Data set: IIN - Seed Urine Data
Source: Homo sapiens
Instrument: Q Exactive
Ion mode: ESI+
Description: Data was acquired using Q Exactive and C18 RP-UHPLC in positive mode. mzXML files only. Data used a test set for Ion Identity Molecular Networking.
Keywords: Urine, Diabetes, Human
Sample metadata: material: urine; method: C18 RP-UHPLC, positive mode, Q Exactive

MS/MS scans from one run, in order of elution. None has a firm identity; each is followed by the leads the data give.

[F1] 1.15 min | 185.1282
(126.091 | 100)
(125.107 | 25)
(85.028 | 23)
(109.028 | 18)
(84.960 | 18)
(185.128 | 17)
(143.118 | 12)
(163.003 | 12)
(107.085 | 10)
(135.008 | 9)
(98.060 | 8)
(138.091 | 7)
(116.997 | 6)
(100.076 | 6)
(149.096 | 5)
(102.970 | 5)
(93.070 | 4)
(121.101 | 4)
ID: Tentatively N-[3-(2-oxopyrrolidin-1-yl)propyl]acetamide, CC(=O)NCCCN1CCCC1=O or a related isomer (C9H16N2O2, [M+H]+). Estimated probability 0.51.
Peaks:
  185.128: precursor
  143.118: C7H15N2O+ loss of C2H2O
  138.091: C8H12NO+ loss of CH5NO
  126.091: C7H12NO+ loss of C2H5NO
  125.107: C7H13N2+ loss of C2H4O2
  107.085: C8H11+ loss of CH6N2O2
  100.076: C5H10NO+ loss of C4H7NO
  98.060: C5H8NO+ loss of C4H9NO
  93.070: C7H9+ loss of C2H8N2O2
  85.028: C4H5O2+ loss of C5H12N2
Structure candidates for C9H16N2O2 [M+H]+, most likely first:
  N-[3-(2-oxopyrrolidin-1-yl)propyl]acetamide, CC(=O)NCCCN1CCCC1=O, p=0.48
  not listed, p=0.52

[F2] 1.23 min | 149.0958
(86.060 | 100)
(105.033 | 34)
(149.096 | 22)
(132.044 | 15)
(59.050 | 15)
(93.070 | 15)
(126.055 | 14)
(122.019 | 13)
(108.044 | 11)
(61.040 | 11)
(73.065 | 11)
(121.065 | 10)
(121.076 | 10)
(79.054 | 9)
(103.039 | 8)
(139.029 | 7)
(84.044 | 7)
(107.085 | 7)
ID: Ion formula probably C10H13O+. The call may need more than this one scan.

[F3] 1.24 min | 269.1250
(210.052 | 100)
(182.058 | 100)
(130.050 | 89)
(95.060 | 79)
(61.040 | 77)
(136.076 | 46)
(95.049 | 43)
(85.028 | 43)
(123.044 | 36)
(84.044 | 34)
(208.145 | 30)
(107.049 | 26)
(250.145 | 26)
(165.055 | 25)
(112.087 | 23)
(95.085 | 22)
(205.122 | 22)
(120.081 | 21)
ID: Ion formula probably C14H18N2NaO2+. This ion alone may not settle the call. Estimated probability 0.84.
Peaks:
  210.052: C11H9NNaO2+ loss of C3H9N
  205.122: C13H17O2+ loss of CHN2Na
  182.058: C10H9NNaO+ loss of C4H9NO
  165.055: C10H8NNa+•
  136.076: C8H10NO+ loss of C6H8NNaO
  130.050: C6H7N2Na+•
  123.044: C7H7O2+ loss of C7H11N2Na
  120.081: C8H10N+ loss of C6H8NNaO2
  107.049: C7H7O+ loss of C7H11N2NaO
  95.085: C7H11+ loss of C7H7N2NaO2
  95.060: C5H7N2+ loss of C9H11NaO2
  95.049: C6H7O+ loss of C8H11N2NaO
  85.028: C4H5O2+ loss of C10H13N2Na
  84.044: C4H6NO+ loss of C10H12NNaO

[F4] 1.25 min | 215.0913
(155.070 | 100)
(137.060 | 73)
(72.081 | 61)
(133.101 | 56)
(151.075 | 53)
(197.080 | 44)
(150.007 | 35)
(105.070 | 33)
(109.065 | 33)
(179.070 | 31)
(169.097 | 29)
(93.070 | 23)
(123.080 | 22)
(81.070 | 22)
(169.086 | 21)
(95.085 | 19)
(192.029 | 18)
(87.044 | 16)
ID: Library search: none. No confident formula. Losses from the precursor: H2O to 197.080, 2 H2O to 179.070, C2H4O2 to 155.070, CH2O2 + H2O to 151.075. By mass alone: 155.070 C8H11O3+, 123.080 C8H11O+, 109.065 C7H9O+, 105.070 C8H9+, 95.085 C7H11+, 93.070 C7H9+, 87.044 C4H7O2+, 81.070 C6H9+, 72.081 C4H10N+.

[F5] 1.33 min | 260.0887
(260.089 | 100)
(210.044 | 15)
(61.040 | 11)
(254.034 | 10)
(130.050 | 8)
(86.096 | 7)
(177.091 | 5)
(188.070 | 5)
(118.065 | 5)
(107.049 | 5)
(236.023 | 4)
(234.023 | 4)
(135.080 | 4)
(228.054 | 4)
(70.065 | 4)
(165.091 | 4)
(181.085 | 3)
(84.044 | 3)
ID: Ion formula probably C12H15NNaO4+. This ion alone may not settle the call. Estimated probability 0.73.
Peaks:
  260.089: precursor
  188.070: C11H10NO2+ loss of CH5NaO2
  177.091: C11H13O2+ loss of CH2NNaO2
  165.091: C10H13O2+ loss of C2H2NNaO2
  135.080: C9H11O+ loss of C3H4NNaO3
  130.050: C5H8NO3+ loss of C7H7NaO
  118.065: C8H8N+ loss of C4H7NaO4
  107.049: C7H7O+ loss of C5H8NNaO3
  86.096: C5H12N+ loss of C7H3NaO4
  84.044: C4H6NO+ loss of C8H9NaO3
  70.065: C4H8N+ loss of C8H7NaO4

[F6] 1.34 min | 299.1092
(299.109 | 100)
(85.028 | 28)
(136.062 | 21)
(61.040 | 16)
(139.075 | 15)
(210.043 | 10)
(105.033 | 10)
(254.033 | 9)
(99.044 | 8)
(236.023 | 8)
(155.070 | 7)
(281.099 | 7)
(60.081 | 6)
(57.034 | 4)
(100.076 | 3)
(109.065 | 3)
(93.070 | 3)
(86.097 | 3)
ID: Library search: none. Tentative formulas, best first: C10H15N6O5+, score 0.73. The first would be C10H14N6O5 as [M+H]+. Assuming C10H15N6O5+: assigned ions: 281.099 C10H13N6O4+, 136.062 C5H6N5+, 100.076 C5H10NO+, 99.044 C5H7O2+, 86.097 C5H12N+, 85.028 C4H5O2+, 60.081 C3H10N+, 57.034 C3H5O+. Losses from the precursor: H2O to 281.099.

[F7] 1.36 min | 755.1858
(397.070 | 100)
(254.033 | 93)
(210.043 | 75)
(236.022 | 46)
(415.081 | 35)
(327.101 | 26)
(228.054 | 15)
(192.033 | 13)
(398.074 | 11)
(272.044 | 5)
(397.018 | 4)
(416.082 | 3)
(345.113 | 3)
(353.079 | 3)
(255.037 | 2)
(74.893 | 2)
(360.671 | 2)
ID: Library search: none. Tentative formulas, best first: C23H40N4O22P+, score 0.17.

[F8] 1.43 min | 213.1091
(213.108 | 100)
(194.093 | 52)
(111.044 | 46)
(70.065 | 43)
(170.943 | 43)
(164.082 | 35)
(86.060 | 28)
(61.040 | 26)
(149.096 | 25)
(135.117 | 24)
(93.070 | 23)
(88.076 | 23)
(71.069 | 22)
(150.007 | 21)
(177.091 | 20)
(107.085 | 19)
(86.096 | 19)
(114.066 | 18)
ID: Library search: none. No confident formula. By mass alone: 114.066 C4H8N3O+, 88.076 C4H10NO+.
